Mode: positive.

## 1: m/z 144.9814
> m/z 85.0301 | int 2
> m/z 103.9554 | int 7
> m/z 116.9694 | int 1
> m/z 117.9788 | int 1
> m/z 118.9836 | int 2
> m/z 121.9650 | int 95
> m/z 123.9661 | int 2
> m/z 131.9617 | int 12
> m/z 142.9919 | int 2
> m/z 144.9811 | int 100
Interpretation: Reads as inorganic or metal-containing ion. Confidence 0.80. Eluted at 596 s.

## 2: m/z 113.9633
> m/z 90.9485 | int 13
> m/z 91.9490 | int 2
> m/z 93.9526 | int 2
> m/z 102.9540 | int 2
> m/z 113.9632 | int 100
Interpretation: Reads as inorganic or metal-containing ion. A better scan would help confirm this. Confidence 0.74. Eluted at 599 s.

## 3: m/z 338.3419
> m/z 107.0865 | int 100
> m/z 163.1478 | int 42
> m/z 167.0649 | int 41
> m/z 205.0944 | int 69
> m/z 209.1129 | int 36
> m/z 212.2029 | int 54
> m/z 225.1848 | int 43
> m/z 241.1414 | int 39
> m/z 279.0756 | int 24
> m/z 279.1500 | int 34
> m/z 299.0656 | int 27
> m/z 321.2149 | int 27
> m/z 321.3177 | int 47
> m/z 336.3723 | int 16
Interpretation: The ion is C22H44NO+. A better scan would help confirm this. Eluted at 586 s.

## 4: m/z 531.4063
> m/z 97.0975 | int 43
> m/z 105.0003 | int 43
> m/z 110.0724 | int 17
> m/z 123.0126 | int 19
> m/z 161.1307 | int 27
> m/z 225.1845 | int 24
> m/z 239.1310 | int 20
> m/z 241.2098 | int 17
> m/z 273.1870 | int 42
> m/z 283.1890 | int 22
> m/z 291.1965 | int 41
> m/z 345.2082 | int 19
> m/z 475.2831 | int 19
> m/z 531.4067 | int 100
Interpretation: Ion C30H59O5S+, likely [M+H]+ of C30H58O5S; structure open. Likely class: Carboxylic acids and derivatives. Confidence 0.75. Eluted at 553 s.
Structure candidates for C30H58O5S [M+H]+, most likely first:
Didodecyl 3,3'-sulphinylbispropionate, CCCCCCCCCCCCOC(=O)CC[S+]([O-])CCC(=O)OCCCCCCCCCCCC 38%
CCCCCCCCCCCCOC(=O)CCSCCC(=O)OCCCCCCC(O)CCCCC 8%
CCCCCCCCCCCCOC(=O)CCSCC(O)C(=O)OCCCCCCCCCCCC 7%
something else 47%
Peaks:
105.0003: C3H5O2S+
161.1307: C12H17+
225.1845: C14H25O2+
239.1310: C10H23O4S+
273.1870: C15H29O2S+
283.1890: C16H27O4+
345.2082: C18H33O4S+
531.4067: precursor

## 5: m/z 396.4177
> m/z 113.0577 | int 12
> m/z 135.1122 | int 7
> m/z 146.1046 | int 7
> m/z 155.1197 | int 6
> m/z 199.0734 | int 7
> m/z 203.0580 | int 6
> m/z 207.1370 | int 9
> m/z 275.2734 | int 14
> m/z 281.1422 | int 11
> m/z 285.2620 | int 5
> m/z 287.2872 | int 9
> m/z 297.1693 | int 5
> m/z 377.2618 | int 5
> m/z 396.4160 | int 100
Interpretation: Tentative composition C26H54NO+. A better scan would help confirm this. Eluted at 570 s.

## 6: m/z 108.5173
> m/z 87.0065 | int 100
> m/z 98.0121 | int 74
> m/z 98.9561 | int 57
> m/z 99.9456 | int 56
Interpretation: Reads as inorganic or metal-containing ion. A better scan would help confirm this. Confidence 0.76. Eluted at 599 s.

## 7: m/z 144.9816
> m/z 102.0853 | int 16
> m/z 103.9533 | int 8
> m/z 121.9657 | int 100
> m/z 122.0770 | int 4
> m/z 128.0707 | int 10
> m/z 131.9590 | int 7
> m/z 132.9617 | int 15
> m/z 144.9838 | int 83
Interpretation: Reads as inorganic or metal-containing ion. Confidence 0.80. Eluted at 571 s.

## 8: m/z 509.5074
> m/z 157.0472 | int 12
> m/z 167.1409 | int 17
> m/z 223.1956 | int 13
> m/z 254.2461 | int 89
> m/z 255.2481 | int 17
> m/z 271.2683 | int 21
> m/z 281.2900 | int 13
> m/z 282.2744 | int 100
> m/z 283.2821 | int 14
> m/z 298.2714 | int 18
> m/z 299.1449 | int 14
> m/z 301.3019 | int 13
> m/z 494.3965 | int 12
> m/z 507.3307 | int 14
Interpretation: Tentative composition C32H65N2O2+. A better scan would help confirm this. Much of the strong signal is not assigned to this ion. Eluted at 584 s.

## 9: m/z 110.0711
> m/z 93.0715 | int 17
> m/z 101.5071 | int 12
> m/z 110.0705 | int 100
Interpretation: Tentative composition C5H8N3+. A better scan would help confirm this. Eluted at 595 s.

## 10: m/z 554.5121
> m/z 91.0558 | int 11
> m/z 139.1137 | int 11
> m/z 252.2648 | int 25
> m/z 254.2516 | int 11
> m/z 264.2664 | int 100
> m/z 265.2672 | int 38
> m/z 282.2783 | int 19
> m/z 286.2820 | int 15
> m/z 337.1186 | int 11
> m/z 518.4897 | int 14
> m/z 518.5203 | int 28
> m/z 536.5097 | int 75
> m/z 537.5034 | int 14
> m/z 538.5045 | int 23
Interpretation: Likely the lipid Cer 34:1;O3 (C34H67NO4, [M+H]+). Eluted at 576 s.

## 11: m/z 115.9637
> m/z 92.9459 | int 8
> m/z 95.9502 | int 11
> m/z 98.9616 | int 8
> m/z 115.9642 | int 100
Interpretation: Reads as inorganic or metal-containing ion. A better scan would help confirm this. Confidence 0.71. Eluted at 598 s.

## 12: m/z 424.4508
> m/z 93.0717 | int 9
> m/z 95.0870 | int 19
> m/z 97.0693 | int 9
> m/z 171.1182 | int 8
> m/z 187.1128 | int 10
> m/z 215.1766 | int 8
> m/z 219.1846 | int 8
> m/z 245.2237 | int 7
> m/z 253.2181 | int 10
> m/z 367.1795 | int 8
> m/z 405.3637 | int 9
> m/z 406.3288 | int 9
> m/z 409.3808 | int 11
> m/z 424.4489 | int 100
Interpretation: Tentative composition C28H58NO+. Eluted at 580 s.

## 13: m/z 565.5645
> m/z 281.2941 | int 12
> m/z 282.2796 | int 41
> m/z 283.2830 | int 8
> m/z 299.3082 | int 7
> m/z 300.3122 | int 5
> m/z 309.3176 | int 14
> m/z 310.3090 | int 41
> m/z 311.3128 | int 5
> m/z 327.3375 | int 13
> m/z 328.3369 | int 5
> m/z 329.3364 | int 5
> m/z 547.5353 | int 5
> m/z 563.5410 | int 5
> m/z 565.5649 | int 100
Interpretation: Likely N-[2-(hexadecanoylamino)ethyl]octadecanamide, CCCCCCCCCCCCCCCCCC(=O)NCCNC(=O)CCCCCCCCCCCCCCC or a close isomer (C36H72N2O2, [M+H]+). Likely class: Fatty Acyls. Confidence 0.72. Eluted at 582 s.
Structure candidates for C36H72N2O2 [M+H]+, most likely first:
N-[2-(hexadecanoylamino)ethyl]octadecanamide, CCCCCCCCCCCCCCCCCC(=O)NCCNC(=O)CCCCCCCCCCCCCCC 72%
something else 28%
Peaks:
281.2941: C18H37N2+
282.2796: C18H36NO+
310.3090: C20H40NO+
327.3375: C20H43N2O+
565.5649: precursor

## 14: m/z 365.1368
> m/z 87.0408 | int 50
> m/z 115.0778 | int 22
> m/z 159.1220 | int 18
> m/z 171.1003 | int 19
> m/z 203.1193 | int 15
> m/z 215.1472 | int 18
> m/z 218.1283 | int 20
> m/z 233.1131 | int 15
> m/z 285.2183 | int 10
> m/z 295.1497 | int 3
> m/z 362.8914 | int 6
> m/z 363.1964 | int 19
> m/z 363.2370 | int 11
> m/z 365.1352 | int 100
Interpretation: Tentative composition C20H22NaO5+. This ion alone may not settle the call. Eluted at 556 s.

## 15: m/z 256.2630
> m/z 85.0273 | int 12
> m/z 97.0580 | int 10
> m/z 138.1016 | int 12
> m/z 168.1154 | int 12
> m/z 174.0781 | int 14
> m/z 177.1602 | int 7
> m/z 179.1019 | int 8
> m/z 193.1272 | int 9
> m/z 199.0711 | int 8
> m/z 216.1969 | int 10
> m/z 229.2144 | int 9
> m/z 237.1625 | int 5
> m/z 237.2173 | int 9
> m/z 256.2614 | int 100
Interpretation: Tentative composition C16H34NO+. A better scan would help confirm this. Eluted at 591 s.

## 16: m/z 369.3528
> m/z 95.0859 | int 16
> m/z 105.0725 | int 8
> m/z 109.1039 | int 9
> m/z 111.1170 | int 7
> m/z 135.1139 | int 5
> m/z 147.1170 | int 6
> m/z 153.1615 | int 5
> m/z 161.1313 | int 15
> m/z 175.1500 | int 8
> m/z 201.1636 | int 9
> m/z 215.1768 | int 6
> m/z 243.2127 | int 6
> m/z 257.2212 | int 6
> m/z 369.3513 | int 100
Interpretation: Tentative composition C27H45+. Eluted at 576 s.

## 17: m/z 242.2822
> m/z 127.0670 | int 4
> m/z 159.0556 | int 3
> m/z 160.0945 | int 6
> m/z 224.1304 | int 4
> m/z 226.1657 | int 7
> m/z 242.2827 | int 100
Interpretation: The ion is C16H36N+. A better scan would help confirm this. Eluted at 594 s.

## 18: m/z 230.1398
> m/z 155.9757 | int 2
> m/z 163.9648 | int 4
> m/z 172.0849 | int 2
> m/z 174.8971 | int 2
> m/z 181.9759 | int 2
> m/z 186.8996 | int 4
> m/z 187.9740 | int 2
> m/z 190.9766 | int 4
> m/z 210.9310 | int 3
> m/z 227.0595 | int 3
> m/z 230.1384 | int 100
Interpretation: Tentative composition C12H16N5+. This ion alone may not settle the call. Eluted at 598 s.

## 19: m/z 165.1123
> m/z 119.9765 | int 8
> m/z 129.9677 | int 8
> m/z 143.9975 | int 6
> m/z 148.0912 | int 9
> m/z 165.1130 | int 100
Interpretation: Tentative composition C8H13N4+. A better scan would help confirm this. Eluted at 597 s.

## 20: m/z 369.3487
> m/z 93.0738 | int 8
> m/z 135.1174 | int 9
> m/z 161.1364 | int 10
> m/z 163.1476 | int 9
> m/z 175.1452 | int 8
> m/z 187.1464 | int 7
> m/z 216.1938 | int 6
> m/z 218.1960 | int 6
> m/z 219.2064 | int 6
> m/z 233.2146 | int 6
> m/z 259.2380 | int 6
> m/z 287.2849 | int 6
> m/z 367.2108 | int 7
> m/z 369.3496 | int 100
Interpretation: The ion is C27H45+. A better scan would help confirm this. Eluted at 575 s.

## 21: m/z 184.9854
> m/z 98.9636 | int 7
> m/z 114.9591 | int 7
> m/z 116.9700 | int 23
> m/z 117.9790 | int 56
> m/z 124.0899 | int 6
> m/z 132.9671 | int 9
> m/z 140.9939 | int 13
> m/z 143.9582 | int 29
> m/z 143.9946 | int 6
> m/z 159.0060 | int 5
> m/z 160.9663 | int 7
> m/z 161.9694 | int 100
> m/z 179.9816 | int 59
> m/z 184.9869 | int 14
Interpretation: Reads as inorganic or metal-containing ion. Confidence 0.80. Eluted at 598 s.

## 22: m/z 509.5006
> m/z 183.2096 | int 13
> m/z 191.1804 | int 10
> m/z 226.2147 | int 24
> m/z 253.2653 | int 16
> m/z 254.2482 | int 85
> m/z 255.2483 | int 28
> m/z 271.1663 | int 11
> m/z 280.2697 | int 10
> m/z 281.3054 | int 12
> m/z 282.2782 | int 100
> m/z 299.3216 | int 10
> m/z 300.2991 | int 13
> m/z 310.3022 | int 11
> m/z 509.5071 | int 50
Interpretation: Tentative composition C32H65N2O2+. A better scan would help confirm this. Confidence 0.77. Eluted at 587 s.
Structure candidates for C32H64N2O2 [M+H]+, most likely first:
N-[2-(tetradecanoylamino)ethyl]hexadecanamide, CCCCCCCCCCCCCCCC(=O)NCCNC(=O)CCCCCCCCCCCCC 10%
something else 90%
Peaks:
183.2096: C13H27+
191.1804: C14H23+
226.2147: C14H28NO+
254.2482: C16H32NO+
282.2782: C18H36NO+
509.5071: precursor

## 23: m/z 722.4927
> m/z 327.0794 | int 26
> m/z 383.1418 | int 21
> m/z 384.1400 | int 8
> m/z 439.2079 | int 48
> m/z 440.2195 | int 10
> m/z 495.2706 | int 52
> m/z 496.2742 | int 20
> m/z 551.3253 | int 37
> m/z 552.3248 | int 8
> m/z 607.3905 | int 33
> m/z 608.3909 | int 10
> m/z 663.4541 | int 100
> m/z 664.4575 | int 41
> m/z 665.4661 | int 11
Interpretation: Tentative composition C44H69NO5P+. Confidence 0.58. Eluted at 554 s.
Peaks:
551.3253: C34H48O4P+
552.3248: C33H47NO4P+
607.3905: C38H56O4P+
663.4541: C42H64O4P+ loss of C2H5NO
665.4661: C42H66O4P+ loss of C2H3NO

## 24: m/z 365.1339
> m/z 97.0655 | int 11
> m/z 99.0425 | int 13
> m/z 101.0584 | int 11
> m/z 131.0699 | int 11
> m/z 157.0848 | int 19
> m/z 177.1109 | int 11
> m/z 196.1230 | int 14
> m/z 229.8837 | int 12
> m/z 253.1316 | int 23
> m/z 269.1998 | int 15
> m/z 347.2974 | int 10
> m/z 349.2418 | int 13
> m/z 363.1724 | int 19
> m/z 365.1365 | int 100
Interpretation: Tentative composition C20H22NaO5+. This ion alone may not settle the call. Eluted at 588 s.

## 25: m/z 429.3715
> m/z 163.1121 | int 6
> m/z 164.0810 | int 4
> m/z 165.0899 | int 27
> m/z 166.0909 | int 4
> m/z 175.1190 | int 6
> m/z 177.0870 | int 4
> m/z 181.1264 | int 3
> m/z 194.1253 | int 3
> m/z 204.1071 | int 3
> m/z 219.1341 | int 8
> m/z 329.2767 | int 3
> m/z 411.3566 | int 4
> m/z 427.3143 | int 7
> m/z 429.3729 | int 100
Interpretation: The ion is C29H49O2+. Eluted at 585 s.

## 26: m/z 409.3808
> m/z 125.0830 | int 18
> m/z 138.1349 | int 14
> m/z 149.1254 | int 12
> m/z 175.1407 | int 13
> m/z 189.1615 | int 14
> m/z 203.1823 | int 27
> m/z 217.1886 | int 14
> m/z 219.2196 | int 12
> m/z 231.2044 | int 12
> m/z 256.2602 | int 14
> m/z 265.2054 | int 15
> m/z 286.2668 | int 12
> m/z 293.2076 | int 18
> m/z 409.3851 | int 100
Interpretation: The ion is C30H49+. A better scan would help confirm this. Much of the strong signal is not assigned to this ion. Eluted at 579 s.

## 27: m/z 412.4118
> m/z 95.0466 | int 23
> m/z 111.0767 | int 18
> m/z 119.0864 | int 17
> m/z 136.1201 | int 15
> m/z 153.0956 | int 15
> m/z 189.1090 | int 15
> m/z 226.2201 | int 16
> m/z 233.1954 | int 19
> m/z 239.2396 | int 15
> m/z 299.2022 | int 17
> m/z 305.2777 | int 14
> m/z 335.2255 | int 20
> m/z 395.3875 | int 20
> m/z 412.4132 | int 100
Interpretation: Tentative composition C26H54NO2+. A better scan would help confirm this. Much of the strong signal is not assigned to this ion. Eluted at 549 s.

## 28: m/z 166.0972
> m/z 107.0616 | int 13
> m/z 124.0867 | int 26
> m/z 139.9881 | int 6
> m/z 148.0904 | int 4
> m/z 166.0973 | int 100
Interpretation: Ion C8H12N3O+, likely [M+H]+ of C8H11N3O; structure open. A better scan would help confirm this. Confidence 0.86. Eluted at 594 s.
Peaks:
124.0867: C6H10N3+ loss of C2H2O
166.0973: precursor

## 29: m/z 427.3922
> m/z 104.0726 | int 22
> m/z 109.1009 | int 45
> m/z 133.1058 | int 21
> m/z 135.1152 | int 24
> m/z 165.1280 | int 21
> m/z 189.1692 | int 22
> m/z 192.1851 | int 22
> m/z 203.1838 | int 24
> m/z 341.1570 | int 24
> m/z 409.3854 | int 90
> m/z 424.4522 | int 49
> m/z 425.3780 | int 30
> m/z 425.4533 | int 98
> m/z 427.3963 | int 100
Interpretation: Small ions: 165.1280 C11H17O+, 109.1009 C8H13+. No formula scored well. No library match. Eluted at 581 s.

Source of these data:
Organism: Homo sapiens
MS platform: maXis
Preparation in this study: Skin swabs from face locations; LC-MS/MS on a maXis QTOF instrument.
Material: facial skin swab
Treatment: Colgate facial cleanser
Time: day 1, 8 hours after first use
Title: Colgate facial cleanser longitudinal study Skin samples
